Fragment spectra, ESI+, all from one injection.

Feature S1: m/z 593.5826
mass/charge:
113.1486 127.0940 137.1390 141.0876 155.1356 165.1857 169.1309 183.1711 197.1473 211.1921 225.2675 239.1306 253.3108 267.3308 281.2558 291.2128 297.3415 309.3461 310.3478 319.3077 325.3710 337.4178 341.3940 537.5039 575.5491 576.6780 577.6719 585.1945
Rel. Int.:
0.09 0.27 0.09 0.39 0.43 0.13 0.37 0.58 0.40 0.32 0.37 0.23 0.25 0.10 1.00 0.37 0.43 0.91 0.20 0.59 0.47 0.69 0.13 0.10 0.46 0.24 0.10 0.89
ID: Best ion formula, uncertain: C39H77O3+. This scan alone may not settle the call. Much of the strong signal is not assigned to this ion. Retention time: 73.7 min.

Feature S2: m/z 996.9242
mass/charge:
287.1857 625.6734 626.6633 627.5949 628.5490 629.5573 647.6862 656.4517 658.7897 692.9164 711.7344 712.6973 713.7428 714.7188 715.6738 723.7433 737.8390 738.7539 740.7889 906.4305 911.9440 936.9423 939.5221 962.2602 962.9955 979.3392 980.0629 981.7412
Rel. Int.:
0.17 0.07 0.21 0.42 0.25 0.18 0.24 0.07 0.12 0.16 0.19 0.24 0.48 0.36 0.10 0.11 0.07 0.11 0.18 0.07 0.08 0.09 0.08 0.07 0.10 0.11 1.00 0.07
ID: Best ion formula, uncertain: C65H122NO5+. This scan alone may not settle the call. Retention time: 73.8 min.

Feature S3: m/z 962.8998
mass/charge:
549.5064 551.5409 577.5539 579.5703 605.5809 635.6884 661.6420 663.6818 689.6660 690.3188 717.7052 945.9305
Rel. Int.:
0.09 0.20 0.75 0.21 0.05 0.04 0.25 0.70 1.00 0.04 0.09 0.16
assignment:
- - - - [C40H77O3+] - - - - - [C48H93O3+] -
ID: Best ion formula, uncertain: C61H120NO6+. This scan alone may not settle the call. Retention time: 73.8 min.

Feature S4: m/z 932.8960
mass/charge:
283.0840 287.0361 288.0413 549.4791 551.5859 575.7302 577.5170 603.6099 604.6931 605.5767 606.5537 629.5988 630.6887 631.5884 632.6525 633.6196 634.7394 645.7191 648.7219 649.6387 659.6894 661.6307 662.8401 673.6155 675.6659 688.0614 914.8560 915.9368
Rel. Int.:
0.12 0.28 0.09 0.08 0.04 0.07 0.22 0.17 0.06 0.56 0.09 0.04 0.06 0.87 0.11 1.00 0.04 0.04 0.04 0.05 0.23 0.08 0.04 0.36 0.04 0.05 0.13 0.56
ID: Best ion formula, uncertain: C60H118NO5+. This scan alone may not settle the call. Retention time: 73.9 min.

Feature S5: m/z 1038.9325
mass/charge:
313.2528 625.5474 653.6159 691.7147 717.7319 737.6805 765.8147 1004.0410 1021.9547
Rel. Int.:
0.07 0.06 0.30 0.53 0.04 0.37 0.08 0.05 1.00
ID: Ion formula C67H124NO6+; adduct and structure open. This scan alone may not settle the call. Retention time: 73.9 min.

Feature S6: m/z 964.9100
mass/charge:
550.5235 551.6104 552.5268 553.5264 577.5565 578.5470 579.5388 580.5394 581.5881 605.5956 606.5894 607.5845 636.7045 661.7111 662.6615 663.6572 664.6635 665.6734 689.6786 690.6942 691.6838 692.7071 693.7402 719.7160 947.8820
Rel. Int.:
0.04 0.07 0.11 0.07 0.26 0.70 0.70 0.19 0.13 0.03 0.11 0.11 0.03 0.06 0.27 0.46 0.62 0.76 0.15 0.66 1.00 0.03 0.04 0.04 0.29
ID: Best ion formula, uncertain: C61H120NO6+. What was isolated is the M+2 isotope of that ion. Retention time: 74.0 min.

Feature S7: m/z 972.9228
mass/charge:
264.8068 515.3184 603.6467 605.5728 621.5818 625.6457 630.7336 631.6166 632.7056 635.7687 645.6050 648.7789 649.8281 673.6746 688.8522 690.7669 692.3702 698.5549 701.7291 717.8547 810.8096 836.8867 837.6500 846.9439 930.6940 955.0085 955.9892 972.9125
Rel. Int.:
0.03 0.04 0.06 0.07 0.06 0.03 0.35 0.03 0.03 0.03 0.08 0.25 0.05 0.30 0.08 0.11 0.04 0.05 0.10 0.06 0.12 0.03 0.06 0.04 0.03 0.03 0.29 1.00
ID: Best ion formula, uncertain: C63H122NO5+. This scan alone may not settle the call. Retention time: 74.1 min.

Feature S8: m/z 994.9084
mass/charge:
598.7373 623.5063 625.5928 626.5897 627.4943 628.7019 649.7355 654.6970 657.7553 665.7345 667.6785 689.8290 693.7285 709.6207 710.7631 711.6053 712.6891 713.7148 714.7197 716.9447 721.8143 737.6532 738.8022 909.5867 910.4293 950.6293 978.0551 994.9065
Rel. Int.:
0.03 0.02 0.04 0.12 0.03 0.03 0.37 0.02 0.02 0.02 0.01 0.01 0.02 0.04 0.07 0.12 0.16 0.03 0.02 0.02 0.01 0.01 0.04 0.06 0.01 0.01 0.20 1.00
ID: Best ion formula, uncertain: C63H121NNaO5+. This ion alone may not settle the call. Retention time: 74.1 min.

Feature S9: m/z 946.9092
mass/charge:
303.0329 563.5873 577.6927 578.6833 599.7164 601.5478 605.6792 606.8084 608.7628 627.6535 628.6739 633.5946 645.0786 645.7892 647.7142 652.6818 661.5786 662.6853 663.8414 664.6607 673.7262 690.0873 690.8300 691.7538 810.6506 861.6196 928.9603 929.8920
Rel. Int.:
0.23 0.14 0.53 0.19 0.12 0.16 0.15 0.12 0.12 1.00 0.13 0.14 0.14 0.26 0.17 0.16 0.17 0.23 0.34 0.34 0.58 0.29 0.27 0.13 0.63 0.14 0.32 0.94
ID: Best ion formula, uncertain: C61H120NO5+. Retention time: 74.2 min.

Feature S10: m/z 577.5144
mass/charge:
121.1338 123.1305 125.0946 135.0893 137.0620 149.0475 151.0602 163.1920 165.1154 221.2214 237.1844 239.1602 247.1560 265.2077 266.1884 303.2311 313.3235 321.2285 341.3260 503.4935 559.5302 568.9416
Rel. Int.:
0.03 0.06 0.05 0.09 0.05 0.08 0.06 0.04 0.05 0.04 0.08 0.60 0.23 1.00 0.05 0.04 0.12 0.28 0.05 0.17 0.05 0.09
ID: Ion formula C37H69O4+; adduct and structure open. This scan alone may not settle the call. Retention time: 74.2 min.

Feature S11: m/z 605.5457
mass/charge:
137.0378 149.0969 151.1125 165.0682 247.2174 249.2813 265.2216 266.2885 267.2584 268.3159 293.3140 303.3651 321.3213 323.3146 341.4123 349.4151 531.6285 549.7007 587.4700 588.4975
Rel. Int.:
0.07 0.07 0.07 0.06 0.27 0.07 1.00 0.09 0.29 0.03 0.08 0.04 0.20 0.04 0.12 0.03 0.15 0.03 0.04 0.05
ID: Ion formula C39H73O4+; adduct and structure open. This scan alone may not settle the call. Retention time: 74.3 min.

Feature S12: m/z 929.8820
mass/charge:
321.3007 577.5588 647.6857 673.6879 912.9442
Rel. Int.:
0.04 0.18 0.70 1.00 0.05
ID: Best ion formula, uncertain: C61H117O5+. This scan alone may not settle the call. Retention time: 74.3 min.

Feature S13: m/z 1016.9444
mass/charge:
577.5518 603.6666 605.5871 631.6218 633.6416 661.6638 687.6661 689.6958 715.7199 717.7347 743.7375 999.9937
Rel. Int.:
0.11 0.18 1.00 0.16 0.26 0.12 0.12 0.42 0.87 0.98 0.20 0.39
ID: Best ion formula, uncertain: C65H124NO6+. What was isolated is the M+2 isotope of that ion. Retention time: 74.5 min.

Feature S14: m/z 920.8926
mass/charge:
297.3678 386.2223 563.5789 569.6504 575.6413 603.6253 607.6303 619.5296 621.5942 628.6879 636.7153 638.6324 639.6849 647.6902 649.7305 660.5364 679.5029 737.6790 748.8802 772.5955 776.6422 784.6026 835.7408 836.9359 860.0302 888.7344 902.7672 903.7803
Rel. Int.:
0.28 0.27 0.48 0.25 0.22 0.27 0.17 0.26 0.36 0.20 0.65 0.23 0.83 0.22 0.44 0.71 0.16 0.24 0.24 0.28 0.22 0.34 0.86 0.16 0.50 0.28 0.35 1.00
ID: Best ion formula, uncertain: C59H118NO5+. This scan alone may not settle the call. Retention time: 74.5 min.

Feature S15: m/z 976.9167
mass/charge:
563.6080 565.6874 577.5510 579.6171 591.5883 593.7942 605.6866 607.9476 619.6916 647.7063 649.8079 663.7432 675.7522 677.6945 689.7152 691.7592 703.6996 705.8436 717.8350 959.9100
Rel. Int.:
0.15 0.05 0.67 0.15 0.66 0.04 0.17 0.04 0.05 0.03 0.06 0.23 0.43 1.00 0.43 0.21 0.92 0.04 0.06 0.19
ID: Best ion formula, uncertain: C62H122NO6+. This scan alone may not settle the call. Retention time: 74.6 min.

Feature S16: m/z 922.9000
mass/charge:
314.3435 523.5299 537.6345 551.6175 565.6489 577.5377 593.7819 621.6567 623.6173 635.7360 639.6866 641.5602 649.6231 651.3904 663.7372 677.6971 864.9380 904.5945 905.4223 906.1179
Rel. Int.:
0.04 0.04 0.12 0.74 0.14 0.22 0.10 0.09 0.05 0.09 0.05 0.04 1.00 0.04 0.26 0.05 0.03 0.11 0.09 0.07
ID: Best ion formula, uncertain: C59H118NO5+. What was isolated is the M+2 isotope of that ion. Retention time: 74.7 min.

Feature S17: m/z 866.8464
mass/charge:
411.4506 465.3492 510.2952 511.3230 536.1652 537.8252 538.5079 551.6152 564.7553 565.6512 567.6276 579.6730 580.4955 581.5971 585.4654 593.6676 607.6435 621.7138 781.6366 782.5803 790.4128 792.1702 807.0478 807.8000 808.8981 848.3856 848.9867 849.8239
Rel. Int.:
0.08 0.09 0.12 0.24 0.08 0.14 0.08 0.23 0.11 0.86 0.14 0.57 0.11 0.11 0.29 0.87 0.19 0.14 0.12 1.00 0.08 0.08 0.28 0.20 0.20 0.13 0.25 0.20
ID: Best ion formula, uncertain: C55H112NO5+. This scan alone may not settle the call. Retention time: 74.8 min.

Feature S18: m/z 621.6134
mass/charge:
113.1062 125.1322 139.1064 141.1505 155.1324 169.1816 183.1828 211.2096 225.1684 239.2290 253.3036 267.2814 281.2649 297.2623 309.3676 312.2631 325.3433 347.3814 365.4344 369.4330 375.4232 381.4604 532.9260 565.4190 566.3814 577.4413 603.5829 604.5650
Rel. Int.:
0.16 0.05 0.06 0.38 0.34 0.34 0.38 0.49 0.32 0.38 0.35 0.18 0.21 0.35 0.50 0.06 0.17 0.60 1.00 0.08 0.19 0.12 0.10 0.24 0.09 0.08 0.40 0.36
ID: By mass alone: 125.1322 C9H17+, 113.1062 C6H13N2+. Retention time: 74.9 min.

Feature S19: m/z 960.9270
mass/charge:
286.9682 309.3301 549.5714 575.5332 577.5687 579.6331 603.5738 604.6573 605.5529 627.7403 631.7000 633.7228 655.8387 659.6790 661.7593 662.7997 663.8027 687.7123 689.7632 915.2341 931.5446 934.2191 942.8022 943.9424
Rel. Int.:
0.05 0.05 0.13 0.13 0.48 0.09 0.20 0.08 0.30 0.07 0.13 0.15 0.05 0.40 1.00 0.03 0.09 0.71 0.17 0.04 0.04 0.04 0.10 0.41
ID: Best ion formula, uncertain: C62H122NO5+. This scan alone may not settle the call. Retention time: 74.9 min.

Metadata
Organism or sample type: Homo sapiens
Mass spectrometer: LTQ Orbitrap Velos
Study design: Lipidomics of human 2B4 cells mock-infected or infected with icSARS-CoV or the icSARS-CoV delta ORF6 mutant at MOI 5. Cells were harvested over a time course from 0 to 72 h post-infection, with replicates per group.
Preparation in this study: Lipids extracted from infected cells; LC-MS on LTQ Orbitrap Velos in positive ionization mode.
Sample: treatment: icSARS-CoV infection; dose: MOI 5; time: 12 h post-infection; method: lipidomics, positive ionization, LTQ Orbitrap Velos; material: cells; strain: 2B4
Title: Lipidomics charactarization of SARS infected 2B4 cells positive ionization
